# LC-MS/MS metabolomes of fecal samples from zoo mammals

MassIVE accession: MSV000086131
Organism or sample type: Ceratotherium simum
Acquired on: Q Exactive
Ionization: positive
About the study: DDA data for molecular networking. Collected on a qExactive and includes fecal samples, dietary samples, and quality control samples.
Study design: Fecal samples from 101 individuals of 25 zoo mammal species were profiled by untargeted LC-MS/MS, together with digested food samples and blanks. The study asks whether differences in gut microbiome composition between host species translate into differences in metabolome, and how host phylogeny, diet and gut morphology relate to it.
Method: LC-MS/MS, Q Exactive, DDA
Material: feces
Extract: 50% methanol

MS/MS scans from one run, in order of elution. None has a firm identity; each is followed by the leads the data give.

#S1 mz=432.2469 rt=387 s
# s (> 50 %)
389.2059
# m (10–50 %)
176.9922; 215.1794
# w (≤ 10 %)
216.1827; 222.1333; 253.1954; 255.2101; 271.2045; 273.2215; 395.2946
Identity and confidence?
Tentatively the lipid LPE O-14:1 (C19H40NO6P, [M+Na]+).
Assigned peaks: m/z 389.2059 C17H35NaO6P+; m/z 215.1794 C16H23+; m/z 176.9922 C3H7NaO5P+

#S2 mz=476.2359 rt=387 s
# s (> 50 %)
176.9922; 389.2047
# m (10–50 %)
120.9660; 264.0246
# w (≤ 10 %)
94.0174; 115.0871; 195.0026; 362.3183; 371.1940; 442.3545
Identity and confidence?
Tentatively the lipid LPS O-14:1 (C20H40NO8P, [M+Na]+). This ion alone may not settle the call.
Assigned peaks: m/z 264.0246 C6H12NNaO7P+; m/z 195.0026 C3H9NaO6P+; m/z 176.9922 C3H7NaO5P+

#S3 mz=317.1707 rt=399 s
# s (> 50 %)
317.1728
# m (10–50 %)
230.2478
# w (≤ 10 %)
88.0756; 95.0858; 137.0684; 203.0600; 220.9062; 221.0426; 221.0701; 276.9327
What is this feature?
Best ion formula, uncertain: C17H26NaO4+. A better scan would help confirm this.

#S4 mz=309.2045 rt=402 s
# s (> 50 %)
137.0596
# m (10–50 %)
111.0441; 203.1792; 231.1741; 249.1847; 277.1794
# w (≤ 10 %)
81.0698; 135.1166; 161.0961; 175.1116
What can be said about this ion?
Ion C18H29O4+, likely [M+H]+ of C18H28O4; structure open.
Assigned peaks: m/z 277.1794 C17H25O3+; m/z 249.1847 C16H25O2+; m/z 231.1741 C16H23O+; m/z 203.1792 C15H23+; m/z 175.1116 C12H15O+; m/z 161.0961 C11H13O+; m/z 137.0596 C8H9O2+; m/z 135.1166 C10H15+; m/z 111.0441 C6H7O2+; m/z 81.0698 C6H9+

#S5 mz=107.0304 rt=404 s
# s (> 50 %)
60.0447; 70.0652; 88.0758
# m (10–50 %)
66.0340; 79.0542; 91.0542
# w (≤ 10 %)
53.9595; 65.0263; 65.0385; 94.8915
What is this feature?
No confident formula. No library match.

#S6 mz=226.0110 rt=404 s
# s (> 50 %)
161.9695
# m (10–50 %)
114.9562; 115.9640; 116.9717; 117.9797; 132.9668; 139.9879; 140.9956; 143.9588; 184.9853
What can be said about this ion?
Reads as inorganic or metal-containing ion.

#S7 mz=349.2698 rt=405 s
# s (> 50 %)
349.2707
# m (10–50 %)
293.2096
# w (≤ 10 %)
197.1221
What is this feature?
Best ion formula, uncertain: C20H38NaO3+. This ion alone may not settle the call.
Assigned peaks: m/z 349.2707 C20H38NaO3+ precursor; m/z 293.2096 C16H30NaO3+

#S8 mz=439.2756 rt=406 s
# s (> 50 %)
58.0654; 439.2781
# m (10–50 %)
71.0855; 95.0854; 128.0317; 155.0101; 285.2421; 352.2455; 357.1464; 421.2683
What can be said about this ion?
Ion C21H40N2NaO6+, likely [M+Na]+ of C21H40N2O6; structure open. Likely class: Carboxylic acids and derivatives. A better scan would help confirm this.
Possible structures for C21H40N2O6 [M+Na]+ (probability): 0.06 CCCCCCCCCCCCCC(O)CC(=O)NCC(=O)NC(CO)C(=O)O (in silico); 0.04 CC(C)CCCCCCCCCCC(O)CC(=O)NCC(=O)NC(CO)C(=O)O (in silico); 0.90 not listed
Assigned peaks: m/z 439.2781 C21H40N2NaO6+ precursor; m/z 421.2683 C21H38N2NaO5+; m/z 352.2455 C18H35NNaO4+; m/z 285.2421 C17H33O3+; m/z 128.0317 C3H7NNaO3+; m/z 95.0854 C7H11+; m/z 71.0855 C5H11+; m/z 58.0654 C3H8N+

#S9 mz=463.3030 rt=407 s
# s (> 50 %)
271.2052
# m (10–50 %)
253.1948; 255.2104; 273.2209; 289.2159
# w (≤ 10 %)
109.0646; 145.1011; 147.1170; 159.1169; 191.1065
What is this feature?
Ion C27H43O6+, likely [M+H]+ of C27H42O6; structure open.
Assigned peaks: m/z 289.2159 C19H29O2+; m/z 273.2209 C19H29O+; m/z 271.2052 C19H27O+; m/z 255.2104 C19H27+; m/z 253.1948 C19H25+; m/z 191.1065 C12H15O2+; m/z 109.0646 C7H9O+

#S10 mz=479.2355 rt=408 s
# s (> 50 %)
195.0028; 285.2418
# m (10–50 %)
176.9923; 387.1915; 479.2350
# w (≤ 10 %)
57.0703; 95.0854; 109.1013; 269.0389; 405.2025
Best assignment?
Tentatively the lipid LPG 14:0 (C20H41O9P, [M+Na]+).
Assigned peaks: m/z 479.2350 C20H41NaO9P+ precursor; m/z 285.2418 C17H33O3+; m/z 269.0389 C6H15NaO8P+; m/z 195.0028 C3H9NaO6P+; m/z 176.9923 C3H7NaO5P+; m/z 109.1013 C8H13+; m/z 95.0854 C7H11+

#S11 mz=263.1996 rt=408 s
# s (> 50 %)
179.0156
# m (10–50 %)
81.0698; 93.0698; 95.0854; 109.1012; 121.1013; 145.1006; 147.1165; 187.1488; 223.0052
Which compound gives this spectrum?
Composition C17H27O2+; not identified further.
Assigned peaks: m/z 187.1488 C14H19+; m/z 147.1165 C11H15+; m/z 145.1006 C11H13+; m/z 121.1013 C9H13+; m/z 109.1012 C8H13+; m/z 95.0854 C7H11+; m/z 93.0698 C7H9+; m/z 81.0698 C6H9+

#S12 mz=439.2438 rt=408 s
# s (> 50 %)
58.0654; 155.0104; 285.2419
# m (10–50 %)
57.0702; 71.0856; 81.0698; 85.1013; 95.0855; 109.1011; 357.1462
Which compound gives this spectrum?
Tentatively the lipid LPG 14:0 (C20H41O9P, [M+H-H2O]+).
Assigned peaks: m/z 285.2419 C17H33O3+; m/z 155.0104 C3H8O5P+; m/z 109.1011 C8H13+; m/z 95.0855 C7H11+; m/z 85.1013 C6H13+; m/z 81.0698 C6H9+; m/z 71.0856 C5H11+; m/z 57.0702 C4H9+

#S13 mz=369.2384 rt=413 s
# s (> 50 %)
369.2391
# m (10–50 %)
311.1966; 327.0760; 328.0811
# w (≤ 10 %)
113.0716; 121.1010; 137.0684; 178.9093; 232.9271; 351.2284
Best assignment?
Mass differences fit H2O to 351.2284. Small ions: 121.1010 C9H13+. No confident formula. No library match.

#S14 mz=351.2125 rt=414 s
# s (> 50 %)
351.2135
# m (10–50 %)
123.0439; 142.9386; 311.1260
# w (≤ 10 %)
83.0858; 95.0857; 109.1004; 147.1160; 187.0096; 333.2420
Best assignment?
Best ion formula, uncertain: C18H32NaO5+. This ion alone may not settle the call.

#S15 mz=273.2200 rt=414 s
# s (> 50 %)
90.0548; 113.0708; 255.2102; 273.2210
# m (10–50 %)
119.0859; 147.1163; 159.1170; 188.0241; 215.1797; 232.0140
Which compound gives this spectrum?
Best ion formula, uncertain: C19H29O+.
